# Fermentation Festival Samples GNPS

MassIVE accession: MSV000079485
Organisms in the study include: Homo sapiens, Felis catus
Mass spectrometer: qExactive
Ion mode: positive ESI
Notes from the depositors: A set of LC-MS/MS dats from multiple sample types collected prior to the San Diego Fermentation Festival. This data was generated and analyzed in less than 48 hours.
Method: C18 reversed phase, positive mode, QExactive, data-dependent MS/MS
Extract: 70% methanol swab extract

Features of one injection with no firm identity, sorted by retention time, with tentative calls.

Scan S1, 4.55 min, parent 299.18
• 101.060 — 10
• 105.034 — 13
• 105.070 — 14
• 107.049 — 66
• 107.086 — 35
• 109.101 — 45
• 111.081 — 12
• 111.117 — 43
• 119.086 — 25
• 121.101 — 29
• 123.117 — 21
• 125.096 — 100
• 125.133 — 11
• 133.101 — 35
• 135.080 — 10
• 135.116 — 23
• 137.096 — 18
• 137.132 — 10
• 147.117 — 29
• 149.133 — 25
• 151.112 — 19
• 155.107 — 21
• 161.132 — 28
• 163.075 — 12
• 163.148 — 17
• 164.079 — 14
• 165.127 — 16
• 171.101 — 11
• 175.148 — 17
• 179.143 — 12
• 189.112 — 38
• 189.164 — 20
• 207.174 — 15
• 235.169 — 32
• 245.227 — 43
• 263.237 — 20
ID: Fragments with one fitting formula: 165.127 C11H17O+, 163.148 C12H19+, 161.132 C12H17+, 155.107 C9H15O2+, 151.112 C10H15O+, 149.133 C11H17+, 147.117 C11H15+, 137.132 C10H17+, 137.096 C9H13O+, 135.116 C10H15+, 135.080 C9H11O+, 133.101 C10H13+, 125.133 C9H17+, 125.096 C8H13O+, 123.117 C9H15+, 121.101 C9H13+, 119.086 C9H11+, 111.117 C8H15+, 111.081 C7H11O+, 109.101 C8H13+, 107.086 C8H11+, 107.049 C7H7O+, 105.070 C8H9+, 101.060 C5H9O2+. Formula: undetermined. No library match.

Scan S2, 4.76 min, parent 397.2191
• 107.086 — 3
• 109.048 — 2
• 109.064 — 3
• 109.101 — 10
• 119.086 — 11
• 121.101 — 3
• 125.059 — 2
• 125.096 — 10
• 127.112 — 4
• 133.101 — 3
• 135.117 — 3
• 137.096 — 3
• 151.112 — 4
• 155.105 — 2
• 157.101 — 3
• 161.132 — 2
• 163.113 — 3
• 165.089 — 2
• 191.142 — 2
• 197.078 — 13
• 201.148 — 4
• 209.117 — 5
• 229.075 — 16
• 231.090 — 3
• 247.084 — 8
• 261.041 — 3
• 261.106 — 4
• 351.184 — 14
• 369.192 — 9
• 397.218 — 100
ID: Fragments with one fitting formula: 161.132 C12H17+, 157.101 C12H13+, 151.112 C10H15O+, 135.117 C10H15+, 133.101 C10H13+, 127.112 C8H15O+, 121.101 C9H13+, 119.086 C9H11+, 109.101 C8H13+, 107.086 C8H11+. Formula: undetermined. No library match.

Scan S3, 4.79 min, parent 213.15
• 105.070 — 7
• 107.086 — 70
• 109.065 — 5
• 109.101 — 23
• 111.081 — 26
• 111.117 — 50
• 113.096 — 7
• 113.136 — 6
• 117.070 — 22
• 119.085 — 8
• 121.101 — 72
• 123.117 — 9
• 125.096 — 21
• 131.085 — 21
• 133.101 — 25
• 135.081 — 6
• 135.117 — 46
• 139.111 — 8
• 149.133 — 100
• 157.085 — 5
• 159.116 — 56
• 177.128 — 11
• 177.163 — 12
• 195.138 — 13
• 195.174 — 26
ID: Fragments with one fitting formula: 159.116 C12H15+, 149.133 C11H17+, 135.117 C10H15+, 125.096 C8H13O+, 123.117 C9H15+, 121.101 C9H13+, 113.096 C7H13O+, 111.117 C8H15+, 111.081 C7H11O+, 109.101 C8H13+, 109.065 C7H9O+, 107.086 C8H11+. Formula: undetermined. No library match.

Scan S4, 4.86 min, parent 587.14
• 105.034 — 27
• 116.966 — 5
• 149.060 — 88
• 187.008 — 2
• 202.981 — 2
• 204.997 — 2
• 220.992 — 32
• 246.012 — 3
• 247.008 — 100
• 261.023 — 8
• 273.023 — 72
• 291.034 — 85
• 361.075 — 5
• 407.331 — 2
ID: Formula: undetermined. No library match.

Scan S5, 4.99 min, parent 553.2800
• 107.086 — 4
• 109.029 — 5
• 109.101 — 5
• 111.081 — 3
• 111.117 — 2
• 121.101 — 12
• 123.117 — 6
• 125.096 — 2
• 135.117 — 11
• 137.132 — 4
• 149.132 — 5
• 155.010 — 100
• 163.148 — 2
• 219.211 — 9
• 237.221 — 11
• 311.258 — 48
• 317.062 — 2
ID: Fragments with one fitting formula: 149.132 C11H17+, 135.117 C10H15+, 123.117 C9H15+, 121.101 C9H13+. Formula: undetermined. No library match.

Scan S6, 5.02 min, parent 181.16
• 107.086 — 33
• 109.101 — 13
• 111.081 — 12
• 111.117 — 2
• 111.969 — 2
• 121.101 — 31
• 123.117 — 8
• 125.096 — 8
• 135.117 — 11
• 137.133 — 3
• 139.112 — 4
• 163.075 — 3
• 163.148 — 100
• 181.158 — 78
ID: Fragments with one fitting formula: 163.148 C12H19+, 135.117 C10H15+, 125.096 C8H13O+, 123.117 C9H15+, 121.101 C9H13+, 111.081 C7H11O+, 109.101 C8H13+, 107.086 C8H11+. Formula: undetermined. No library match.

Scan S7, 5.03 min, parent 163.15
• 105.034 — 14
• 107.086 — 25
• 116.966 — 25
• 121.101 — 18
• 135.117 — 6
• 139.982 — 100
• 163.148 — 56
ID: Fragments with one fitting formula: 135.117 C10H15+, 121.101 C9H13+, 107.086 C8H11+. Formula: undetermined. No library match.

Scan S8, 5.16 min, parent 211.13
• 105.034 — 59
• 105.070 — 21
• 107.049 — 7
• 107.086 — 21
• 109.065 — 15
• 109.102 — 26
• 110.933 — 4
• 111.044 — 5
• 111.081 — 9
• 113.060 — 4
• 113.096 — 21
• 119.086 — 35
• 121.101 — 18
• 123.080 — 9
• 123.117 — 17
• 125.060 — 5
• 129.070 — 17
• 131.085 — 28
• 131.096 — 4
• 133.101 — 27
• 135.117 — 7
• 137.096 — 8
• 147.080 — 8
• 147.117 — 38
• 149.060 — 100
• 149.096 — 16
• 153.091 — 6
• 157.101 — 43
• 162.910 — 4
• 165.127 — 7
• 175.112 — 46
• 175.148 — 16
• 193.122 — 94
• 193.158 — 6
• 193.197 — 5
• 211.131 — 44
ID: Fragments with one fitting formula: 137.096 C9H13O+, 113.096 C7H13O+. Formula: undetermined. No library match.

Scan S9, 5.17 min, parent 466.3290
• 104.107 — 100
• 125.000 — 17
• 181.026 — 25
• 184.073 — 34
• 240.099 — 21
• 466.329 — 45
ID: Fragments with one fitting formula: 104.107 C5H14NO+. Commonly read as 104.107 (choline), though other structures fit. Formula: undetermined. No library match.

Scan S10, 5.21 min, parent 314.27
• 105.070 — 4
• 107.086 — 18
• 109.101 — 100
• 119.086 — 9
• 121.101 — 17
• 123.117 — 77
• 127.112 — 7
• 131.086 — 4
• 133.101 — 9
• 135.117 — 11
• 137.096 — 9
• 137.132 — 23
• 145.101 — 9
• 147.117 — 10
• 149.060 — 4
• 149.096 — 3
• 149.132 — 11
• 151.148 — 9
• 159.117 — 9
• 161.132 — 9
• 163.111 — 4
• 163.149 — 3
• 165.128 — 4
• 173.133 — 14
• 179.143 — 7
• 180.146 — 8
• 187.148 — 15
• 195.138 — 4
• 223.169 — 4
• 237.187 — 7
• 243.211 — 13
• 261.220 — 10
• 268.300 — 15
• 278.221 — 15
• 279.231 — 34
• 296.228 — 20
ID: Fragments with one fitting formula: 151.148 C11H19+, 137.132 C10H17+, 127.112 C8H15O+, 123.117 C9H15+, 109.101 C8H13+, 107.086 C8H11+. Formula: undetermined. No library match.

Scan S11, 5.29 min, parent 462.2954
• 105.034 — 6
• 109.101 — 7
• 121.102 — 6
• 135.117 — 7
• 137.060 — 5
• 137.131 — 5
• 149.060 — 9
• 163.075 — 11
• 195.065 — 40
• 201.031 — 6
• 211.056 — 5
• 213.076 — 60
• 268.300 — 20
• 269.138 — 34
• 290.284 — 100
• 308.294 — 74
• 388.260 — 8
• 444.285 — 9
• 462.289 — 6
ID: Fragments with one fitting formula: 135.117 C10H15+, 109.101 C8H13+. Formula: undetermined. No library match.

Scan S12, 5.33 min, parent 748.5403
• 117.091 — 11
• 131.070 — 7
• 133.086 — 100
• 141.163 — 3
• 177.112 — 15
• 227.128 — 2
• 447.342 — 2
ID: Fragments with one fitting formula: 133.086 C6H13O3+, 131.070 C6H11O3+, 117.091 C6H13O2+. Commonly read as 133.086 (polyethylene glycol unit), though other structures fit. Formula: undetermined. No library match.

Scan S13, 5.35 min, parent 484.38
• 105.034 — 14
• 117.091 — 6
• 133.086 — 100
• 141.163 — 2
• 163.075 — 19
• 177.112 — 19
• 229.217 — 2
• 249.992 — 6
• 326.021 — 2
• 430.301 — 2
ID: Fragments with one fitting formula: 133.086 C6H13O3+, 117.091 C6H13O2+. Commonly read as 133.086 (polyethylene glycol unit), though other structures fit. Formula: undetermined. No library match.

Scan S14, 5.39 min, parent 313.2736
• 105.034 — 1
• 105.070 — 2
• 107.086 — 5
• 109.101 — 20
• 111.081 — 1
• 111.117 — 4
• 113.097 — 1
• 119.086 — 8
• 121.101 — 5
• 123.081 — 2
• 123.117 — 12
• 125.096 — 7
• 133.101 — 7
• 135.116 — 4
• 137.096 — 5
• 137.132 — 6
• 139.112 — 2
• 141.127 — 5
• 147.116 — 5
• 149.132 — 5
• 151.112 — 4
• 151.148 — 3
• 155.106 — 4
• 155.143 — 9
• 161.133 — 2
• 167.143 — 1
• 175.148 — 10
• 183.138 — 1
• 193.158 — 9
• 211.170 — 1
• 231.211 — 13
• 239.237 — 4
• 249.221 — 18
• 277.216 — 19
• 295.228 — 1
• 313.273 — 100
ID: Fragments with one fitting formula: 167.143 C11H19O+, 155.143 C10H19O+, 151.148 C11H19+, 141.127 C9H17O+, 139.112 C9H15O+, 137.132 C10H17+, 125.096 C8H13O+, 123.117 C9H15+, 113.097 C7H13O+, 111.117 C8H15+, 111.081 C7H11O+, 109.101 C8H13+, 107.086 C8H11+, 105.070 C8H9+. Formula: undetermined. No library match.

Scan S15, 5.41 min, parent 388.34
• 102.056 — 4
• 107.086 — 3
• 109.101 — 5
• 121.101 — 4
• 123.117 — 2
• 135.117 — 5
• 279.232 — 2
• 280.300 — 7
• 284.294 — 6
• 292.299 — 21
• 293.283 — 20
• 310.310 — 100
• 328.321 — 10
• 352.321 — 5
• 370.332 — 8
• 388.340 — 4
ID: Fragments with one fitting formula: 109.101 C8H13+. Formula: undetermined. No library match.

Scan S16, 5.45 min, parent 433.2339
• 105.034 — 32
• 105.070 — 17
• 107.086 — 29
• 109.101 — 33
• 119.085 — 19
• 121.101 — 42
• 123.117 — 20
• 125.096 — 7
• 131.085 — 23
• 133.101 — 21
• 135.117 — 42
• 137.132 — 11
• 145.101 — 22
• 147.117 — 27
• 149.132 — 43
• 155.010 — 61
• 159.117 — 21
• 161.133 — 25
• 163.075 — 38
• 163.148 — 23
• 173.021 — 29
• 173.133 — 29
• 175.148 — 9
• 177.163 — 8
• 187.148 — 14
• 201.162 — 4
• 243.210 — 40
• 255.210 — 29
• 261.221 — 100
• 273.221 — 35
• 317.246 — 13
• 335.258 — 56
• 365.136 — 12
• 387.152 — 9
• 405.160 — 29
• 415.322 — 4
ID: Fragments with one fitting formula: 173.133 C13H17+, 163.148 C12H19+, 161.133 C12H17+, 159.117 C12H15+, 149.132 C11H17+, 147.117 C11H15+, 145.101 C11H13+, 137.132 C10H17+, 135.117 C10H15+, 133.101 C10H13+, 131.085 C10H11+, 125.096 C8H13O+, 123.117 C9H15+, 121.101 C9H13+, 119.085 C9H11+, 109.101 C8H13+, 107.086 C8H11+, 105.070 C8H9+. Formula: undetermined. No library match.
